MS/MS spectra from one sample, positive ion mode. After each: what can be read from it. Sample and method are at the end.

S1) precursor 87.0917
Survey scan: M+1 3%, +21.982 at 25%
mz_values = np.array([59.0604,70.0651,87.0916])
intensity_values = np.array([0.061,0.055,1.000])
ann = ["C2H7N2+","C4H8N+","C4H11N2+ (precursor)"]
Result: C4H11N2+; most likely C4H10N2 as [M+H]+. No structure assigned. RT 7.9 min. CE 35.
Ranked candidates for C4H10N2 [M+H]+: Piperazine, C1CNCCN1 0.23; 2-methylazetidin-2-amine, CC1(N)CCN1 0.05; pyrrolidin-3-amine, NC1CCNC1 0.04; other 0.68

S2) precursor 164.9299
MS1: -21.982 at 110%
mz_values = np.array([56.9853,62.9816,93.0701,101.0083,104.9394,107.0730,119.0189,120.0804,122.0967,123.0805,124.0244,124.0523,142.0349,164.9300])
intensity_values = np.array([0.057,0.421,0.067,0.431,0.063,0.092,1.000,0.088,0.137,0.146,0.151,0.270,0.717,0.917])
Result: Unassigned. RT 7.7 min. CE 35.

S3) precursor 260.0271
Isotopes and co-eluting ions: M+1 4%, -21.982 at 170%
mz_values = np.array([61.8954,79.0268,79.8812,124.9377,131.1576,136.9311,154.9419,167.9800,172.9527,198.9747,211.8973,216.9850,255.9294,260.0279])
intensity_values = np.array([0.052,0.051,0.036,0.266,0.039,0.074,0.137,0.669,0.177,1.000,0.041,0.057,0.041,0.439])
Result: Reads as inorganic or metal-containing ion. RT 8.4 min. CE 35.

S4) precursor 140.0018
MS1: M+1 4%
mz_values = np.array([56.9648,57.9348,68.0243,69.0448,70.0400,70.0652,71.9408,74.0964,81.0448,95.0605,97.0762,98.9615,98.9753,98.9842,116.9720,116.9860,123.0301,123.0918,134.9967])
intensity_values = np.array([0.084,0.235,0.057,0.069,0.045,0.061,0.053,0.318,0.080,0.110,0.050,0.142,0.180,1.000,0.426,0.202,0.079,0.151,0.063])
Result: Reads as inorganic or metal-containing ion. RT 8.4 min. CE 35.

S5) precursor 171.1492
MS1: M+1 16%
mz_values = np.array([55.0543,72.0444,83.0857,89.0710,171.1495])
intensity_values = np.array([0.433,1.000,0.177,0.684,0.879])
ann = ["C4H7+","C3H6NO+","C6H11+","C3H9N2O+","C9H19N2O+ (precursor)"]
Result: C9H19N2O+; most likely C9H18N2O as [M+H]+. No structure assigned. RT 8.1 min. CE 35.
Ranked candidates for C9H18N2O [M+H]+: 3-Cyclohexyl-1,1-dimethylurea, CN(C)C(=O)NC1CCCCC1 0.14; other 0.86

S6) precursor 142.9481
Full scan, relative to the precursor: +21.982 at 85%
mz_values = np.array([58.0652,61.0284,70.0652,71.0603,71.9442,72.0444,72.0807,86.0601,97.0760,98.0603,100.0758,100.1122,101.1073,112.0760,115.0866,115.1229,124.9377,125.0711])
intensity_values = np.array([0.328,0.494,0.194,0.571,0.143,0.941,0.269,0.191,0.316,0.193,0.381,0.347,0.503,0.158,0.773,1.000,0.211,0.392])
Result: Precursor loses H2O to 124.9377. RT 7.7 min. CE 35.

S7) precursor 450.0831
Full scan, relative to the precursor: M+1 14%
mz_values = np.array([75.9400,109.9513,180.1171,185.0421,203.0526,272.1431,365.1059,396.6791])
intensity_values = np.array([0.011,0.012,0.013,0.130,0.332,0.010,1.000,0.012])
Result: No confident match or formula. RT 7.9 min. CE 35.

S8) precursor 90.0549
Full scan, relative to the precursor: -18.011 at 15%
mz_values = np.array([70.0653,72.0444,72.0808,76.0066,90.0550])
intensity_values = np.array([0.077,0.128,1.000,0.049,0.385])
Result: Ion formula C3H8NO2+; adduct and structure open. RT 8.0 min. CE 35.

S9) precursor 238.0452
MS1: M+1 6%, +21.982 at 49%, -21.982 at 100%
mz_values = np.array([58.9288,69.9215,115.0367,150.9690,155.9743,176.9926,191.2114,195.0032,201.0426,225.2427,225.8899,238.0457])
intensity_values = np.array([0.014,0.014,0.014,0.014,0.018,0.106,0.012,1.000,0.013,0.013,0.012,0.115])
ann = ["","","","","","C3H7NaO5P+","","C3H9NaO6P+","","","","C5H14NNaO6P+ (precursor)"]
Result: [M+Na]+ of C5H14NO6P; best candidate, uncertain: glycerol-3-phosphoethanolamine, NCCOP(=O)(O)OCC(O)CO. RT 8.4 min. CE 35.
Ranked candidates for C5H14NO6P [M+Na]+: glycerol-3-phosphoethanolamine, NCCOP(=O)(O)OCC(O)CO 0.61; other 0.39

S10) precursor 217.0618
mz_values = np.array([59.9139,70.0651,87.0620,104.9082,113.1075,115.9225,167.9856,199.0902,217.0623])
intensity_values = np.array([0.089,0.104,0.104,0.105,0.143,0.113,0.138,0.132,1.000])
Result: Ion formula C6H14N2NaO3S+; adduct and structure open. Another ion of the same compound would help confirm this. The spectrum may be mixed. RT 7.8 min. CE 35.

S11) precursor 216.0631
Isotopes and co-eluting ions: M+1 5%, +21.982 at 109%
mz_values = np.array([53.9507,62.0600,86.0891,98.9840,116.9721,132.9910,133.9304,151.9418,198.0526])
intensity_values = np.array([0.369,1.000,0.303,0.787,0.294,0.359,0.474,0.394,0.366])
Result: Likely glycerol-3-phosphoethanolamine, NCCOP(=O)(O)OCC(O)CO (C5H14NO6P, [M+H]+). RT 8.4 min. CE 35.

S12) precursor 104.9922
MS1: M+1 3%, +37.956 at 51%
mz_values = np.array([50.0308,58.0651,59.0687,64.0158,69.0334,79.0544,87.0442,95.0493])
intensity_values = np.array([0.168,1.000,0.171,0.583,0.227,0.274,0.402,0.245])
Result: No confident match or formula. RT 7.8 min. CE 35.

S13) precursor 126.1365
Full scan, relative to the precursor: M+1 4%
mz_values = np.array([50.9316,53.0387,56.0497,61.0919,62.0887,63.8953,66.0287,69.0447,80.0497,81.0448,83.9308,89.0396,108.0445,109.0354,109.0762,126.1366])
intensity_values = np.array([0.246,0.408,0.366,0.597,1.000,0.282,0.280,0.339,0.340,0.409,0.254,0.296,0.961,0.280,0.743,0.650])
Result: Unknown. RT 8.1 min. CE 35.

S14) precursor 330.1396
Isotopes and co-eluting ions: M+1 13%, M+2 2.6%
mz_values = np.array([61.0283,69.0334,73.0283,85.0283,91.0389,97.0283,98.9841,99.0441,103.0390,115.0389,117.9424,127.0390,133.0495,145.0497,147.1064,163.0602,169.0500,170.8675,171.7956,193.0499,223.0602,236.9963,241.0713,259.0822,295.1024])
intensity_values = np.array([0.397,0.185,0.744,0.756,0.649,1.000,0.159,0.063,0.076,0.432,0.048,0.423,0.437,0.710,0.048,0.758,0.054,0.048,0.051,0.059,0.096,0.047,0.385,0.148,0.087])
ann = ["C2H5O2+","C4H5O+","C3H5O2+","C4H5O2+","C3H7O3+","C5H5O2+","","C5H7O2+","C4H7O3+","C5H7O3+","","C6H7O3+","C5H9O4+","C6H9O4+","","C6H11O5+","C8H9O4+","","","","","","C11H13O6+","C11H15O7+","C11H19O9+"]
Result: Tentatively Glcp-(1<->1)-Xylp, OCC1OC(OC2OCC(O)C(O)C2O)C(O)C(O)C1O or a related isomer (C11H20O10, [M+NH4]+). RT 8.0 min. CE 35.
Ranked candidates for C11H20O10 [M+NH4]+: Vicianose, OC1COC(OCC2OC(O)C(O)C(O)C2O)C(O)C1O 0.14; Glcp-(1<->1)-Xylp, OCC1OC(OC2OCC(O)C(O)C2O)C(O)C(O)C1O 0.07; Galactose-beta-1,4-xylose, OCC1OC(OC2COC(O)C(O)C2O)C(O)C(O)C1O 0.07; sambubiose, OCC1OC(O)C(OC2OCC(O)C(O)C2O)C(O)C1O 0.04; beta-Gal-(1->3)-Ara, OCC1OC(OC2C(O)COC(O)C2O)C(O)C(O)C1O 0.04; other 0.64

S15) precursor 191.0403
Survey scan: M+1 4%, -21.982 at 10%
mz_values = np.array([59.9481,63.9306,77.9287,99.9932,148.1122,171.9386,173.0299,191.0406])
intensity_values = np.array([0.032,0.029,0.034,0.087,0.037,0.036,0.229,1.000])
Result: Precursor loses H2O to 173.0299. RT 8.2 min. CE 35.

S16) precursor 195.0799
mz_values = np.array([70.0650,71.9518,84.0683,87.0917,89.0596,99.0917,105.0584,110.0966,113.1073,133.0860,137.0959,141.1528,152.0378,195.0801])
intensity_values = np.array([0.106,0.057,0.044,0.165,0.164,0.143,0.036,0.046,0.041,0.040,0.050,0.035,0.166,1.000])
ann = ["C4H8N+","","","C4H11N2+","C4H9O2+","C5H11N2+","","","C6H13N2+","C6H13O3+","","","C4H10NO3S+","C6H15N2O3S+ (precursor)"]
Result: [M+H]+ of C6H14N2O3S; best candidate, uncertain: 2-piperazin-1-ylethanesulfonic acid, O=S(=O)(O)CCN1CCNCC1. The spectrum may be mixed. RT 7.8 min. CE 35.
Ranked candidates for C6H14N2O3S [M+H]+: 2-piperazin-1-ylethanesulfonic acid, O=S(=O)(O)CCN1CCNCC1 0.60; other 0.40

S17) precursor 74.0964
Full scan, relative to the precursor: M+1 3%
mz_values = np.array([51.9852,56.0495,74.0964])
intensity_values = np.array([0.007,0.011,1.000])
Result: Best ion formula, uncertain: C4H12N+. This scan alone may not settle the call. RT 8.3 min. CE 35.

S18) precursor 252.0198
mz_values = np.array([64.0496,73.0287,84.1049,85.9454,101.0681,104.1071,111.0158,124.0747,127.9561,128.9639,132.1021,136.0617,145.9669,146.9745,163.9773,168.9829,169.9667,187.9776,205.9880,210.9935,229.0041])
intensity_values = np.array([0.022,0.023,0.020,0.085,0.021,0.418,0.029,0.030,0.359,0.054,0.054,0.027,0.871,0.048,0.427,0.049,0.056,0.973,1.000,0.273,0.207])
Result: Reads as inorganic or metal-containing ion. RT 8.2 min. CE 35.

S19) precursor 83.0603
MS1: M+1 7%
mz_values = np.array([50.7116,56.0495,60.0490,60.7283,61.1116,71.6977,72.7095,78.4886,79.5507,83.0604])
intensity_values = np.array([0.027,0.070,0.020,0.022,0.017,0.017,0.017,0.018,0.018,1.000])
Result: Ion formula C4H7N2+; adduct and structure open. This scan alone may not settle the call. RT 8.3 min. CE 35.

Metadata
Organism: Homo sapiens
Instrument: Thermo Orbitrap Fusion Lumos Tribrid
Material: pre-infusion CD19 CAR-T cells
Clinical group: leukemia
Method: HILIC positive mode
Run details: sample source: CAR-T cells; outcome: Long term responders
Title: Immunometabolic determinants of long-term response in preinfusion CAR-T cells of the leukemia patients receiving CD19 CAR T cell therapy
